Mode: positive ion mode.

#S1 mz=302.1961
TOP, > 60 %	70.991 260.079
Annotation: Best ion formula, uncertain: C15H28NO5+. A better scan would help confirm this. Some main peaks are unassigned, so the spectrum may be mixed. tR 5.3 min. CE 30.

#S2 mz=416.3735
TOP, > 60 %	132.102 [C6H14NO2+] 416.374 [C24H50NO4+ (precursor)]
HIGH, 25–60 %	88.112 [C5H14N+] 311.295 [C20H39O2+]
MID, 5–25 %	71.058 296.123 300.238
Annotation: Ion C24H50NO4+, likely [M+H]+ of C24H49NO4; structure open. Class: Fatty Acyls. The spectrum may be mixed. tR 5.3 min. CE 30.
Structure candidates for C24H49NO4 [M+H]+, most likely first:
- CCCCCCCCCCCCCCCCCC(=O)OCCN(CCO)CCO: 0.48
- something else: 0.52

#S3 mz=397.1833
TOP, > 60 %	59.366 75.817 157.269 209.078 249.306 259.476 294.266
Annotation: Composition C18H30NaO8+; not identified further. A better scan would help confirm this. Some main peaks are unassigned, so the spectrum may be mixed. tR 5.3 min. CE 30.

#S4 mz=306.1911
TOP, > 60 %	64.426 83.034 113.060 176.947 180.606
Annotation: Best ion formula, uncertain: C14H28NO6+. A better scan would help confirm this. Some main peaks are unassigned, so the spectrum may be mixed. tR 5.3 min. CE 30.

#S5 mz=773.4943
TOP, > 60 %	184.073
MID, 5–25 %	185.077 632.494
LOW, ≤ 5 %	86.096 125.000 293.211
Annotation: Probably PC 36:9, C44H70NO8P, as [M+H]+. The selected precursor is its M+1 isotope peak. tR 5.3 min. CE 30.

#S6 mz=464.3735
TOP, > 60 %	74.096 [C4H12N+]
MID, 5–25 %	88.112 [C5H14N+] 99.044 [C5H7O2+] 126.105 178.862 399.086
Annotation: Best ion formula, uncertain: C28H50NO4+. The spectrum may be mixed. tR 5.3 min. CE 30.

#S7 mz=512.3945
TOP, > 60 %	312.290 [C19H38NO2+] 512.396 [C29H54NO6+ (precursor)]
HIGH, 25–60 %	59.060 88.112 [C5H14N+] 123.116 [C9H15+] 133.086 218.799 432.365
MID, 5–25 %	242.193
Annotation: Ion C29H54NO6+, likely [M+H]+ of C29H53NO6; structure open. A better scan would help confirm this. The spectrum may be mixed. tR 5.3 min. CE 30.
Structure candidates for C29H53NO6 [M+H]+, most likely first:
- CCCCCCCCCCCCCC(=O)OCCN1C(C)(C)CC(OC(=O)CCC(=O)O)CC1(C)C (in silico): 0.13
- something else: 0.87

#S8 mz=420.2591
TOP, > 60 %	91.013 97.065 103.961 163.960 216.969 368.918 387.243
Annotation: Best ion formula, uncertain: C20H38NO8+. A better scan would help confirm this. Some main peaks are unassigned, so the spectrum may be mixed. tR 5.3 min. CE 30.

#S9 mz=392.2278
TOP, > 60 %	149.023 [C8H5O3+]
HIGH, 25–60 %	150.027
MID, 5–25 %	57.070 [C4H9+] 71.085 [C5H11+] 167.034 [C8H7O4+] 168.037
LOW, ≤ 5 %	72.089 88.112 97.065
Annotation: Best ion formula, uncertain: C18H34NO8+. Another ion of the same compound would help confirm this. The spectrum may be mixed. tR 5.3 min. CE 30.

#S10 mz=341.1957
TOP, > 60 %	97.065 [C6H9O+] 123.081 [C8H11O+] 175.112 [C12H15O+] 209.080 [C11H13O4+]
Annotation: Best ion formula, uncertain: C18H29O6+. The spectrum may be mixed. tR 5.3 min. CE 30.

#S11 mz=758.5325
TOP, > 60 %	184.073 [C5H15NO4P+]
LOW, ≤ 5 %	86.097 617.486 758.529 [C41H77NO9P+ (precursor)]
Annotation: Best ion formula, uncertain: C41H77NO9P+. tR 5.3 min. CE 30.

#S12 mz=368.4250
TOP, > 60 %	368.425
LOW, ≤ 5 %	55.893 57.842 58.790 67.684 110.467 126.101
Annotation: Best ion formula, uncertain: C25H54N+. A better scan would help confirm this. The spectrum may be mixed. tR 5.3 min. CE 30.

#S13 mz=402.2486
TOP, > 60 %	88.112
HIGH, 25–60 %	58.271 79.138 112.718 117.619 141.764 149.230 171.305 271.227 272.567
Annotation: Best ion formula, uncertain: C20H36NO7+. Another ion of the same compound would help confirm this. Some main peaks are unassigned, so the spectrum may be mixed. The spectrum may be mixed. tR 5.3 min. CE 30.

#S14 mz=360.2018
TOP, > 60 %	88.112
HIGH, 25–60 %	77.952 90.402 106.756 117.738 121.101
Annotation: Best ion formula, uncertain: C17H30NO7+. A better scan would help confirm this. Some main peaks are unassigned, so the spectrum may be mixed. The spectrum may be mixed. tR 5.3 min. CE 30.

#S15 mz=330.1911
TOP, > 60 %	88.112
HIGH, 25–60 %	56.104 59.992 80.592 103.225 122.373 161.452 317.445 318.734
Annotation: Best ion formula, uncertain: C16H28NO6+. Some main peaks are unassigned, so the spectrum may be mixed. The spectrum may be mixed. tR 5.3 min. CE 30.

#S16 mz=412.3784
TOP, > 60 %	312.289 [C19H38NO2+] 412.379 [C25H50NO3+ (precursor)]
MID, 5–25 %	62.060 [C2H8NO+] 88.112 [C5H14N+] 255.233 272.259 [C16H34NO2+] 301.141
LOW, ≤ 5 %	85.064 [C5H9O+] 106.900 123.042 159.834
Annotation: Ion C25H50NO3+, likely [M+H]+ of C25H49NO3; structure open. tR 5.3 min. CE 30.
Structure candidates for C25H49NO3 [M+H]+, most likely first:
- CCCCCCCCCCCCCC(=O)OCCN1C(C)(C)CC(O)CC1(C)C (in silico): 0.19
- something else: 0.81

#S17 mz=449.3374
TOP, > 60 %	59.060 [C2H7N2+]
MID, 5–25 %	55.500 76.599 88.112 [C5H14N+] 120.386 134.735 299.396
Annotation: Best ion formula, uncertain: C26H45N2O4+. A better scan would help confirm this. tR 5.3 min. CE 30.

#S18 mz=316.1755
TOP, > 60 %	102.091 [C5H12NO+] 111.044 [C6H7O2+]
HIGH, 25–60 %	121.117 127.958 231.787
Annotation: Best ion formula, uncertain: C15H26NO6+. The spectrum may be mixed. tR 5.3 min. CE 30.

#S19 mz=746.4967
TOP, > 60 %	184.073 [C5H15NO4P+] 605.478 [C37H65O6+]
HIGH, 25–60 %	293.211 [C18H29O3+]
MID, 5–25 %	89.060 95.085 [C7H11+] 99.081 [C6H11O+] 119.085 [C9H11+] 137.086 145.984 [C4H2O6+•] 187.156
Annotation: Best ion formula, uncertain: C39H73NO10P+. tR 5.3 min. CE 30.

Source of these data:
Organism: Caenorhabditis elegans
MS platform: Thermo Orbitrap ID-X Tribrid
Sample metadata: genotype: wild type; method: positive mode lipidomics, C18; time: day 1 adult; medium: NGM plates with OP50, 51 mM NaCl; material: whole worms (day 1 adults); chromatography: Reversed phase; Thermo Accucore Vanquish C18+ UHPLC (100 x 2.1mm, 1.5um)
Study: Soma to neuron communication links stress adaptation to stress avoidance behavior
